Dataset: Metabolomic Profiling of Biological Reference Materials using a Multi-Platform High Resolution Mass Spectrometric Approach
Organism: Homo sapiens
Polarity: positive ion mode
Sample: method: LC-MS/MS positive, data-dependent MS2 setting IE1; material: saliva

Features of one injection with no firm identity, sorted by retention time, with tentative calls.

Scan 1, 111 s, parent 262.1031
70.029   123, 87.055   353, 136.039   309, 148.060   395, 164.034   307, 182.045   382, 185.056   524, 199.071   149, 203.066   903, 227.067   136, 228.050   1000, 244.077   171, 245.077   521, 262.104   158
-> Ion formula C9H16N3O6+; adduct and structure open.
Peaks:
  262.104 C9H16N3O6+ precursor
  245.077 C9H13N2O6+ (NH3 lost)
  227.067 C9H11N2O5+ (H2O + NH3 lost)
  203.066 C7H11N2O5+ (C2H5NO lost)
  199.071 C8H11N2O4+ (CH5NO2 lost)
  185.056 C7H9N2O4+ (C2H7NO2 lost)
  182.045 C8H8NO4+ (CH8N2O2 lost)
  164.034 C8H6NO3+ (CH10N2O3 lost)
  148.060 C5H10NO4+
  136.039 C7H6NO2+
  87.055 C3H7N2O+
  70.029 C3H4NO+

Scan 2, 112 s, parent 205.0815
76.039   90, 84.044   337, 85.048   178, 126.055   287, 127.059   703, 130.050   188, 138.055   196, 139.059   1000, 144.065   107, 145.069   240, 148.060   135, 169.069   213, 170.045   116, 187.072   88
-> Ion formula C7H13N2O5+; adduct and structure open. A better scan would help confirm this. Some main peaks are unassigned, so the spectrum may be mixed.

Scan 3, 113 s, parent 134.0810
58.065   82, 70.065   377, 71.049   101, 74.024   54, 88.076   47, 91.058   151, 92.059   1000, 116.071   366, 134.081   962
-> Ion formula C5H12NO3+; adduct and structure open. A better scan would help confirm this.

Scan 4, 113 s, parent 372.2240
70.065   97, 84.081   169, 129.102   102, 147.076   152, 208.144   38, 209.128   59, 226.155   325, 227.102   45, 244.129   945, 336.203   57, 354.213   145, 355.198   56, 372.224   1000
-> [M+H]+ of C16H29N5O5; a weak lead is Lys-Pro-Gln, NCCCCC(N)C(=O)N1CCCC1C(=O)NC(CCC(N)=O)C(=O)O or something close to it.
Structure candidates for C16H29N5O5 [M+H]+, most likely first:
  Lys-Pro-Gln, NCCCCC(N)C(=O)N1CCCC1C(=O)NC(CCC(N)=O)C(=O)O 0.54
  not listed 0.46
Peaks:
  372.224 C16H30N5O5+ precursor
  355.198 C16H27N4O5+ (NH3 lost)
  354.213 C16H28N5O4+ (H2O lost)
  336.203 C16H26N5O3+ (2 H2O lost)
  244.129 C10H18N3O4+
  227.102 C10H15N2O4+
  226.155 C11H20N3O2+
  209.128 C11H17N2O2+
  208.144 C11H18N3O+
  147.076 C5H11N2O3+
  129.102 C6H13N2O+
  84.081 C5H10N+
  70.065 C4H8N+

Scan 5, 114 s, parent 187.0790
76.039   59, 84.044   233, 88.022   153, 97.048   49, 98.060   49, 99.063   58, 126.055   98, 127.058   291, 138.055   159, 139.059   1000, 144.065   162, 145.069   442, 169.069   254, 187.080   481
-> Ion formula C8H12NO4+; adduct and structure open. The selected precursor is its M+1 isotope peak.

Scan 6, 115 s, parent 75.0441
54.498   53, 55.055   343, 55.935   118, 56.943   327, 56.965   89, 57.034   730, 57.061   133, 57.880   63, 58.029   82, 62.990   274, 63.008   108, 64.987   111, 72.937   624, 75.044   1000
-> Likely formula C3H6O2 ([M+H]+, ion C3H7O2+).

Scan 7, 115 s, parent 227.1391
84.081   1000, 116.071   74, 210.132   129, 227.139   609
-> Likely formula C11H18N2O3 ([M+H]+, ion C11H19N2O3+). Class: Carboxylic acids and derivatives.
Structure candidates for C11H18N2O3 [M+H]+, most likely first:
  NC1(C(=O)N2CCCC2C(=O)O)CCCC1 0.11
  not listed 0.89
Peaks:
  227.139 C11H19N2O3+ precursor
  116.071 C5H10NO2+
  84.081 C5H10N+

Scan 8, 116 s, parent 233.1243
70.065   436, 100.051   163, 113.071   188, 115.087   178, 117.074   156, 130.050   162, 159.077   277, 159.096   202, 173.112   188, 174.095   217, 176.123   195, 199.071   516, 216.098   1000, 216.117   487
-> Likely formula C8H16N4O4 ([M+H]+, ion C8H17N4O4+).
Peaks:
  216.098 C8H14N3O4+ (NH3 lost)
  159.077 C6H11N2O3+ (C2H6N2O lost)
  130.050 C5H8NO3+
  115.087 C5H11N2O+
  113.071 C5H9N2O+
  100.051 C3H6N3O+
  70.065 C4H8N+

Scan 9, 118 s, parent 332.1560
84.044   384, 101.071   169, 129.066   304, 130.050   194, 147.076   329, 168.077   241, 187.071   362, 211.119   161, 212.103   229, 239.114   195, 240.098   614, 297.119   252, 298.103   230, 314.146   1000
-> [M+H]+ of C12H21N5O6; a weak lead is Gln-Gln-Gly, NC(=O)CCC(N)C(=O)NC(CCC(N)=O)C(=O)NCC(=O)O or something close to it.
Structure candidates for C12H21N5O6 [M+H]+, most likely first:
  Gln-Gln-Gly, NC(=O)CCC(N)C(=O)NC(CCC(N)=O)C(=O)NCC(=O)O 0.35
  not listed 0.65
Peaks:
  314.146 C12H20N5O5+ (H2O lost)
  297.119 C12H17N4O5+ (H2O + NH3 lost)
  240.098 C10H14N3O4+ (C2H8N2O2 lost)
  239.114 C10H15N4O3+ (C2H7NO3 lost)
  212.103 C9H14N3O3+
  211.119 C9H15N4O2+
  187.071 C7H11N2O4+
  168.077 C7H10N3O2+
  147.076 C5H11N2O3+
  130.050 C5H8NO3+
  129.066 C5H9N2O2+
  101.071 C4H9N2O+
  84.044 C4H6NO+

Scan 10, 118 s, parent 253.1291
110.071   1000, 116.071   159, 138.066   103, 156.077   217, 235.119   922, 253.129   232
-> [M+H]+ of C11H16N4O3; a weak lead is Histidylproline, NC(Cc1c[nH]cn1)C(=O)N1CCCC1C(=O)O or something close to it.
Structure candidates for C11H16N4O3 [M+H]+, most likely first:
  Histidylproline, NC(Cc1c[nH]cn1)C(=O)N1CCCC1C(=O)O 0.54
  Pro-His, O=C(O)C(Cc1cnc[nH]1)NC(=O)C1CCCN1 0.03
  not listed 0.43
Peaks:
  253.129 C11H17N4O3+ precursor
  235.119 C11H15N4O2+ (H2O lost)
  156.077 C6H10N3O2+ (C5H7NO lost)
  138.066 C6H8N3O+
  116.071 C5H10NO2+
  110.071 C5H8N3+

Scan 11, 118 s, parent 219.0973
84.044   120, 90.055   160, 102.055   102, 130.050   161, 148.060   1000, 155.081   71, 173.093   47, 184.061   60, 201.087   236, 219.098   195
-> [M+H]+ of C8H14N2O5; probably Alanine glutamate, CC(N)C(=O)NC(CCC(=O)O)C(=O)O or a near isomer.
Structure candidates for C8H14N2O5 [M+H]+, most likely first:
  Alanine glutamate, CC(N)C(=O)NC(CCC(=O)O)C(=O)O 0.80
  not listed 0.20
Peaks:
  219.098 C8H15N2O5+ precursor
  201.087 C8H13N2O4+ (H2O lost)
  184.061 C8H10NO4+ (H2O + NH3 lost)
  173.093 C7H13N2O3+ (CH2O2 lost)
  155.081 C7H11N2O2+ (CH2O2 + H2O lost)
  148.060 C5H10NO4+ (C3H5NO lost)
  130.050 C5H8NO3+ (C3H7NO2 lost)
  102.055 C4H8NO2+
  90.055 C3H8NO2+
  84.044 C4H6NO+

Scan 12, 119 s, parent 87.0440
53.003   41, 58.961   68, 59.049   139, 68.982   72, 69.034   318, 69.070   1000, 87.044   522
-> Ion formula C4H7O2+; adduct and structure open. A better scan would help confirm this.

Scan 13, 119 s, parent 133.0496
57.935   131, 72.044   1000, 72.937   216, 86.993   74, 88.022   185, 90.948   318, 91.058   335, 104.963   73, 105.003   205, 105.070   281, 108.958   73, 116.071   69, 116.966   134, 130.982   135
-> Ion formula C5H9O4+; adduct and structure open. A better scan would help confirm this. Some main peaks are unassigned, so the spectrum may be mixed.

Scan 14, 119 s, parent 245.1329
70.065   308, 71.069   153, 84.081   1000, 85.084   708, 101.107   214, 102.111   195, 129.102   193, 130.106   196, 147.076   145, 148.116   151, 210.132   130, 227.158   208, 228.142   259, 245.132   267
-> Tentative composition C10H18N3O4+. The selected precursor is its M+1 isotope peak.

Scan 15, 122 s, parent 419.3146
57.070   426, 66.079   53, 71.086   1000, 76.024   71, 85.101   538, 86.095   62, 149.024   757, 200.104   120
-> Likely formula C26H42O4 ([M+H]+, ion C26H43O4+).
Structure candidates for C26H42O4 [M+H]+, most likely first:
  Diisononyl phthalate, CC(C)CCCCCCOC(=O)c1ccccc1C(=O)OCCCCCCC(C)C 0.30
  Bis(3,5,5-trimethylhexyl) phthalate, CC(CCOC(=O)c1ccccc1C(=O)OCCC(C)CC(C)(C)C)CC(C)(C)C 0.05
  bis(2,4-dimethylheptyl) benzene-1,2-dicarboxylate, CCCC(C)CC(C)COC(=O)c1ccccc1C(=O)OCC(C)CC(C)CCC 0.03
  not listed 0.62
Peaks:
  149.024 C8H5O3+
  85.101 C6H13+
  71.086 C5H11+
  57.070 C4H9+
